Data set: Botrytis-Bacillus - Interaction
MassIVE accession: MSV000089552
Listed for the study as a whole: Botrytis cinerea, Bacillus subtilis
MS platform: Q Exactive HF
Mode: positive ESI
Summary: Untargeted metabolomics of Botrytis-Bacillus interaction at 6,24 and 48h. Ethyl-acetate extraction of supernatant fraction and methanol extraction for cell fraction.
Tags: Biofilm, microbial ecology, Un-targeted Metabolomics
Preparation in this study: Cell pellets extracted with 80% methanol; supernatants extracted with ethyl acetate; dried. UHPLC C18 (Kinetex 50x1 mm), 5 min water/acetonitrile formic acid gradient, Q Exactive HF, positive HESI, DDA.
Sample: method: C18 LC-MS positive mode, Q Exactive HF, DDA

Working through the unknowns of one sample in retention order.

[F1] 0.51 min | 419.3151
strong (>30%): 57.071 [C4H9+] 71.086 [C5H11+] 85.102 [C6H13+] 149.023 [C8H5O3+]
medium (5-30%): 221.749 303.322 372.218
weak (<5%): 185.229 241.110 242.942
-> C26H43O4+; most likely C26H42O4 as [M+H]+. No structure assigned.
Candidates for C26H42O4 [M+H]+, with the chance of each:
- Diisononyl phthalate, CC(C)CCCCCCOC(=O)c1ccccc1C(=O)OCCCCCCC(C)C, p=30%
- Bis(3,5,5-trimethylhexyl) phthalate, CC(CCOC(=O)c1ccccc1C(=O)OCCC(C)CC(C)(C)C)CC(C)(C)C, p=5%
- bis(2,4-dimethylheptyl) benzene-1,2-dicarboxylate, CCCC(C)CC(C)COC(=O)c1ccccc1C(=O)OCC(C)CC(C)CCC, p=3%
- none of these, p=62%

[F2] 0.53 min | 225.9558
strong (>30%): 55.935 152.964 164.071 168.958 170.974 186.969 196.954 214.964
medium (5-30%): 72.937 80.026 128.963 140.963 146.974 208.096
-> Reads as inorganic or metal-containing ion.

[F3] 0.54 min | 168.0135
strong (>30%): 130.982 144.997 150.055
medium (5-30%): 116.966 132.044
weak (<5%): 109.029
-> Reads as inorganic or metal-containing ion. A better scan would help confirm this.

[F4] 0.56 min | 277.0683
strong (>30%): 149.021 [C6H6NaO3+]
medium (5-30%): 224.243 274.861 277.068 [C12H14NaO6+ precursor]
-> Ion formula probably C12H14NaO6+.

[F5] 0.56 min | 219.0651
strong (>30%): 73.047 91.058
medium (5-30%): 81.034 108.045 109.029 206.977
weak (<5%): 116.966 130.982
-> Composition C12H11O4+; not identified further. This ion alone may not settle the call. Much of the strong signal is not assigned to this ion.

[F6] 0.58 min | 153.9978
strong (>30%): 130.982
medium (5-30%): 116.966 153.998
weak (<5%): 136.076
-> Reads as inorganic or metal-containing ion.

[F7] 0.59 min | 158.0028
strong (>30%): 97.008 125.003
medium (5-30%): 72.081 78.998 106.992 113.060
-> Unassigned.

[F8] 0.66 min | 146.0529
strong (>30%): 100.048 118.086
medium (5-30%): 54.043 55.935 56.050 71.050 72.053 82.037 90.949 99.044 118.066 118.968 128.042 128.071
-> Composition C6H9O4+; not identified further. The selected precursor is its M+1 isotope peak.

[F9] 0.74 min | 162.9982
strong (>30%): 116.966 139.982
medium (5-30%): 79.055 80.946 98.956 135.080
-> Reads as inorganic or metal-containing ion.

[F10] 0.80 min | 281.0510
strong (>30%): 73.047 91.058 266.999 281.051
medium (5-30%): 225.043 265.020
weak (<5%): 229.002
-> Reads as siloxane background ion.

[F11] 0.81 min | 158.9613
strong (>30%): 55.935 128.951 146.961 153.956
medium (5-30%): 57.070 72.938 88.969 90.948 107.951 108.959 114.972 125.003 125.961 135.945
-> Reads as inorganic or metal-containing ion.

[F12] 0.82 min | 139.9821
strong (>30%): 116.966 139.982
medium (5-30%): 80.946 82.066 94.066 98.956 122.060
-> Reads as inorganic or metal-containing ion.

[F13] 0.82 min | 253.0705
strong (>30%): 159.044 [C10H7O2+] 161.060 [C10H9O2+] 175.039 [C10H7O3+] 177.055 [C10H9O3+] 189.055 [C11H9O3+] 205.050 [C11H9O4+] 217.049 [C12H9O4+] 235.060 [C12H11O5+]
medium (5-30%): 121.028 [C7H5O2+] 147.044 [C9H7O2+] 171.044 [C11H7O2+] 193.050 [C10H9O4+] 207.064 253.072 [C12H13O6+ precursor]
-> C12H13O6+; most likely C12H12O6 as [M+H]+. No structure assigned.

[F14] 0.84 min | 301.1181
strong (>30%): 239.081 [C14H11N2O2+] 283.108 [C16H15N2O3+]
medium (5-30%): 185.071 [C11H9N2O+] 211.087 [C13H11N2O+] 247.087 [C16H11N2O+] 265.097 [C16H13N2O2+]
weak (<5%): 301.118 [C16H17N2O4+ precursor]
-> [M+H]+ of C16H16N2O4; best candidate, uncertain: 3,4,5-trihydroxy-1-(9H-pyrido[3,4-b]indol-1-yl)pentan-1-one, O=C(CC(O)C(O)CO)c1nccc2c1[nH]c1ccccc12.
Candidates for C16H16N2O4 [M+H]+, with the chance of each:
- 3,4,5-trihydroxy-1-(9H-pyrido[3,4-b]indol-1-yl)pentan-1-one, O=C(CC(O)C(O)CO)c1nccc2c1[nH]c1ccccc12, p=64%
- 3,4,5-trihydroxy-2-(9H-pyrido[3,4-b]indol-1-yl)pentanal, O=CC(c1nccc2c1[nH]c1ccccc12)C(O)C(O)CO, p=3%
- none of these, p=33%

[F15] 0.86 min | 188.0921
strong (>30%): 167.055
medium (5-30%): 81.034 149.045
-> Reads as siloxane background ion.

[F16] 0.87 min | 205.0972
strong (>30%): 120.081 [C8H10N+]
medium (5-30%): 91.055 [C7H7+] 103.054 [C8H7+] 131.049 [C9H7O+] 132.081 [C9H10N+] 149.072 [C8H9N2O+] 177.055 177.102 [C10H13N2O+] 205.097 [C11H13N2O2+ precursor]
weak (<5%): 122.036 148.075 [C9H10NO+] 160.076 [C10H10NO+] 180.012
-> [M+H]+ of C11H12N2O2; a weak lead is O=C1CNC(=O)C(Cc2ccccc2)N1 or something close to it.
Candidates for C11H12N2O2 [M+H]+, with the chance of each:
- O=C1CNC(=O)C(Cc2ccccc2)N1, p=57%
- none of these, p=43%

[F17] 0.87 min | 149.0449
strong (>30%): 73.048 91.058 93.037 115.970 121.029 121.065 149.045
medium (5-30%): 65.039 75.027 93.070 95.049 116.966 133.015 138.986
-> Fragments with one fitting formula: 95.049 C6H7O+.

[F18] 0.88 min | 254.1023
strong (>30%): 81.034 [C5H5O+] 188.070 [C11H10NO2+]
medium (5-30%): 108.045 [C6H6NO+] 122.060 [C7H8NO+] 134.060 [C8H8NO+] 138.055 [C7H8NO2+] 146.060 [C9H8NO+] 164.071 [C9H10NO2+] 172.076 [C11H10NO+] 176.071 [C10H10NO2+] 190.086 [C11H12NO2+] 206.080 218.081 [C12H12NO3+] 236.092 [C12H14NO4+]
-> C12H16NO5+; most likely C12H15NO5 as [M+H]+. No structure assigned.
Candidates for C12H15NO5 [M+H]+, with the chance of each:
- O=Cc1ccc2n1CC1(CC(O)C(CO)O1)OC2, p=27%
- O=Cc1ccc2n1CC1(CC(O)C(O)CO1)OC2, p=15%
- O=Cc1ccc2n1CC1(CC2)OC(O)C(CO)O1, p=5%
- none of these, p=53%

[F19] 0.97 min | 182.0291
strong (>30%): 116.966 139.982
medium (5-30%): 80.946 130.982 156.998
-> Reads as inorganic or metal-containing ion.

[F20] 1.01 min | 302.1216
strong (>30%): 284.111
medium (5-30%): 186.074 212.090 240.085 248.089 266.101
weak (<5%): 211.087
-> Composition C16H17N2O4+; not identified further. The selected precursor is its M+1 isotope peak.

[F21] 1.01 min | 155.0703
strong (>30%): 81.034 [C5H5O+] 137.060 [C8H9O2+]
medium (5-30%): 51.940 55.935 72.937 95.049 [C6H7O+] 109.028 [C6H5O2+] 109.065 [C7H9O+] 113.964 125.060 [C7H9O2+] 128.951 131.982 146.961 155.070 [C8H11O3+ precursor]
-> C8H11O3+; most likely C8H10O3 as [M+H]+. No structure assigned.

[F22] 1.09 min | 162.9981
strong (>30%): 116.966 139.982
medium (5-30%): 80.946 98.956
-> Reads as inorganic or metal-containing ion.

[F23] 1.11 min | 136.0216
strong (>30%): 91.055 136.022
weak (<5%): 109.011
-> Ion formula probably C7H6NS+.

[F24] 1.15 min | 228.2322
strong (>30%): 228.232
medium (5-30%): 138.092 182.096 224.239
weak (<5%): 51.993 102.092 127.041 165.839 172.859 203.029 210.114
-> Ion formula probably C14H30NO+. A better scan would help confirm this.

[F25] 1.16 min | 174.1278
strong (>30%): 174.128 [C12H16N+ precursor]
medium (5-30%): 118.065 [C8H8N+] 132.081 [C9H10N+] 159.105 [C11H13N+•]
weak (<5%): 79.046 91.054 [C7H7+]
-> [M+H]+ of C12H15N; a weak lead is 2,2,4-Trimethyl-1,2-dihydroquinoline, CC1=CC(C)(C)Nc2ccccc21 or something close to it.
Candidates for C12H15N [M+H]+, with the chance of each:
- 2,2,4-Trimethyl-1,2-dihydroquinoline, CC1=CC(C)(C)Nc2ccccc21, p=33%
- none of these, p=67%

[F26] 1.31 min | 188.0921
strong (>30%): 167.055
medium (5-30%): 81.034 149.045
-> Reads as siloxane background ion.

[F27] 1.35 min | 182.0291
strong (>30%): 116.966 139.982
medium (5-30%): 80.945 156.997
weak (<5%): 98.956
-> Reads as inorganic or metal-containing ion.

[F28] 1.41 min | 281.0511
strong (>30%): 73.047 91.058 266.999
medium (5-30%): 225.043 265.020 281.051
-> Reads as siloxane background ion.

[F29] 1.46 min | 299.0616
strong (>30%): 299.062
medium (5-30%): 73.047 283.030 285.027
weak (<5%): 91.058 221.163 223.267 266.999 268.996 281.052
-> Reads as metal adduct ion.
